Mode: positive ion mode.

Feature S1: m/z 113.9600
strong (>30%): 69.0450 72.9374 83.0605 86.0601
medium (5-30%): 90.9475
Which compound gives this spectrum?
No annotation. Observed at 342 s.

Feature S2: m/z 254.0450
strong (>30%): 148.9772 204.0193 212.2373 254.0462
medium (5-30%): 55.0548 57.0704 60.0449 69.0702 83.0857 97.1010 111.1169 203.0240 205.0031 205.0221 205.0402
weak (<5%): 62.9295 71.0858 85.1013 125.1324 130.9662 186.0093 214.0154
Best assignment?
Small ions: 60.0449 C2H6NO+, 57.0704 C4H9+, 55.0548 C4H7+. Observed at 350 s.

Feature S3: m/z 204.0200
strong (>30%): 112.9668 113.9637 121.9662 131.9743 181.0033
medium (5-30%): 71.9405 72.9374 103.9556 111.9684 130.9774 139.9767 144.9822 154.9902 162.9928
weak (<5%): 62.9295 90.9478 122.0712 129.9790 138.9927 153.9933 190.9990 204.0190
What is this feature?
Reads as inorganic or metal-containing ion. Observed at 351 s.

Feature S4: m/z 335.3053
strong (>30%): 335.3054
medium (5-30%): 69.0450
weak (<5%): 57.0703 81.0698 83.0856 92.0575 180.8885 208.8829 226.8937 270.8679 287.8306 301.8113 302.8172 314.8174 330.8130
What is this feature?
Ion formula probably C21H39N2O+. Observed at 352 s.
Peaks: 69.0450 = C3H5N2+; 335.3054 = precursor

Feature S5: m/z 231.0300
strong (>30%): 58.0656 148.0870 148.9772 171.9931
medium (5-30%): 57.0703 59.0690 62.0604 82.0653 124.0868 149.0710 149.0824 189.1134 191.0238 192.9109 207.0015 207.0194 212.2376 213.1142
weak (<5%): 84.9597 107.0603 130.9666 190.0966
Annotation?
Reads as iron adduct ion (FeC6H13N3O3+). Observed at 351 s.

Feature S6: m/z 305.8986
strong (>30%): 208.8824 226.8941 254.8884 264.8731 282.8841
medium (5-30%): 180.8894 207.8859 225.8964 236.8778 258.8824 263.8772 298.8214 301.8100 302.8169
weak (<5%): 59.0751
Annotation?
Reads as inorganic or metal-containing ion. Observed at 354 s.

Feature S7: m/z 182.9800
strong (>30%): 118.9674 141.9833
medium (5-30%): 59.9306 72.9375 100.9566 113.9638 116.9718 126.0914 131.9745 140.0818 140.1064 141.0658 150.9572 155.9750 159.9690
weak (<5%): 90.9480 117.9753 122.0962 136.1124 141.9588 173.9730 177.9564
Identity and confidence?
Reads as inorganic or metal-containing ion. Observed at 344 s.

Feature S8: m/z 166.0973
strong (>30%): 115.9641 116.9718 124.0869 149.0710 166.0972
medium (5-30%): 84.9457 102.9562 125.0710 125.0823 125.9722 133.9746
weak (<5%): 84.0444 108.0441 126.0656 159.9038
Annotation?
The ion is C8H12N3O+. A better scan would help confirm this. Observed at 342 s.

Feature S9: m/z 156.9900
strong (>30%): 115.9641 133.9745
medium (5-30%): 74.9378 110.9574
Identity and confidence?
Reads as nickel adduct ion (NiC4H7N2O+). Observed at 282 s.

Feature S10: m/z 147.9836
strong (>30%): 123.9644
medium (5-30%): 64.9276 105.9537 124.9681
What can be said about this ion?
Reads as inorganic or metal-containing ion. Observed at 300 s.

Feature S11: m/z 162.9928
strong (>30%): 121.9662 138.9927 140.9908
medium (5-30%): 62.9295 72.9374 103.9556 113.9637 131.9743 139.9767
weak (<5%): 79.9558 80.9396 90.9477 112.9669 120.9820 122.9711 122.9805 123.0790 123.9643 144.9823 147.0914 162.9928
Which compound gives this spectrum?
Reads as inorganic or metal-containing ion. Observed at 349 s.

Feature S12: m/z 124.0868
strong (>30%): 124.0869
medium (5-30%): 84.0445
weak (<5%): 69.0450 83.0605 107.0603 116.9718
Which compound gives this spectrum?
The ion is C6H10N3+. Observed at 343 s.

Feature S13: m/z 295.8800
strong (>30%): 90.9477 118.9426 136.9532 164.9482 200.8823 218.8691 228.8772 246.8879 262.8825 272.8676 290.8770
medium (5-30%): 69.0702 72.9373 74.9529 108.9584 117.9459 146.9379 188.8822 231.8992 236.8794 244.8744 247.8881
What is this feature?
Reads as inorganic or metal-containing ion. Observed at 359 s.

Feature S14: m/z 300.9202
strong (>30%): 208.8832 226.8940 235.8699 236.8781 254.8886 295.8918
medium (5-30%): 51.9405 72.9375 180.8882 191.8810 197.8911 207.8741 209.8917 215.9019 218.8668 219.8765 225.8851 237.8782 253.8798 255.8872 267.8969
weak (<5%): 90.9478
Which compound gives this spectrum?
Reads as inorganic or metal-containing ion. Observed at 357 s.

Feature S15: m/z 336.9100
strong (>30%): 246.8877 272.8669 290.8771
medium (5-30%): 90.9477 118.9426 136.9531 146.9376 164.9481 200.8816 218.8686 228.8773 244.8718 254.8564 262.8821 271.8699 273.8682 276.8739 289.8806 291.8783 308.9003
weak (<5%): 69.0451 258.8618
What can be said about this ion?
Reads as inorganic or metal-containing ion. Observed at 359 s.

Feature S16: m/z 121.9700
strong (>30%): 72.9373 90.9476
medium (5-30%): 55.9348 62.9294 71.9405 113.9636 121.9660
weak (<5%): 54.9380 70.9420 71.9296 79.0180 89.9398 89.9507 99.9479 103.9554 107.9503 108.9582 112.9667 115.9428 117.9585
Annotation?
Reads as inorganic or metal-containing ion. Observed at 353 s.

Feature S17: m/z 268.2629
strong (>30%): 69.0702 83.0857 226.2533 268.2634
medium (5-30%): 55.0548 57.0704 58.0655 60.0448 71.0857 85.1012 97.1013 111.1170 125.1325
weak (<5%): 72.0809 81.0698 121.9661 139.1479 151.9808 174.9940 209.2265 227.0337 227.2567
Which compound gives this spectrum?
Ion formula probably C17H34NO+. Observed at 353 s.
Peaks: 55.0548 = C4H7+; 57.0704 = C4H9+; 58.0655 = C3H8N+; 60.0448 = C2H6NO+; 69.0702 = C5H9+; 71.0857 = C5H11+; 72.0809 = C4H10N+; 83.0857 = C6H11+; 85.1012 = C6H13+; 97.1013 = C7H13+; 111.1170 = C8H15+; 125.1325 = C9H17+; 139.1479 = C10H19+; 209.2265 = C15H29+; 226.2533 = C15H32N+; 268.2634 = precursor

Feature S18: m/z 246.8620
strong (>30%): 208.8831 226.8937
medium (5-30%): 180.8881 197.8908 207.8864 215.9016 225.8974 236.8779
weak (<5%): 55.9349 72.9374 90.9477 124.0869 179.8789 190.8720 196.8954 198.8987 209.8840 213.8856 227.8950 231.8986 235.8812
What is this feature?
Reads as inorganic or metal-containing ion. Observed at 355 s.

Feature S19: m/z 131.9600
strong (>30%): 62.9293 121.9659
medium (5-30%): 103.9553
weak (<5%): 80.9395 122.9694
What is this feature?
Reads as inorganic or metal-containing ion. Observed at 347 s.

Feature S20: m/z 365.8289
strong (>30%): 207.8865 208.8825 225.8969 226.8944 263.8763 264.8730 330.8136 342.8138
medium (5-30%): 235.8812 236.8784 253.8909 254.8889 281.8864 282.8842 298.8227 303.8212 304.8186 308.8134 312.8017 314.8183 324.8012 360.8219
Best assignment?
Reads as inorganic or metal-containing ion. Observed at 355 s.

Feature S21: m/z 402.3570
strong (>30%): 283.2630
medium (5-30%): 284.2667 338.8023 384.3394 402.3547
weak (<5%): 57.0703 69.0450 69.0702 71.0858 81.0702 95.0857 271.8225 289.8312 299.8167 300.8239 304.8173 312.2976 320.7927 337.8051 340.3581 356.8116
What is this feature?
Tentatively 2-hexadecanoyloxyethyl-bis(2-hydroxyethyl)-methylazanium, CCCCCCCCCCCCCCCC(=O)OCC[N+](C)(CCO)CCO or a related isomer (C23H48NO4, [M]+). Observed at 353 s.
Chance of each structure: 2-hexadecanoyloxyethyl-bis(2-hydroxyethyl)-methylazanium, CCCCCCCCCCCCCCCC(=O)OCC[N+](C)(CCO)CCO as [M]+ 0.68; 2-[2-[2-(methylamino)ethoxy]ethoxy]ethyl hexadecanoate, CCCCCCCCCCCCCCCC(=O)OCCOCCOCCNC as [M+H]+ 0.05; something else 0.27
Peaks: 283.2630 = C18H35O2+; 402.3547 = precursor

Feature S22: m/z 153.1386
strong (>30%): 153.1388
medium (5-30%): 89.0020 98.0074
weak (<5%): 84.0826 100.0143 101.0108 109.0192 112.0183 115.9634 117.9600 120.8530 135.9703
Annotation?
The ion is C9H17N2+. This ion alone may not settle the call. Observed at 281 s.

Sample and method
Mass spectrometer: Q Exactive
Method: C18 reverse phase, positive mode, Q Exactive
Run type: blank
Project: ONR Primary - Rat - plasma
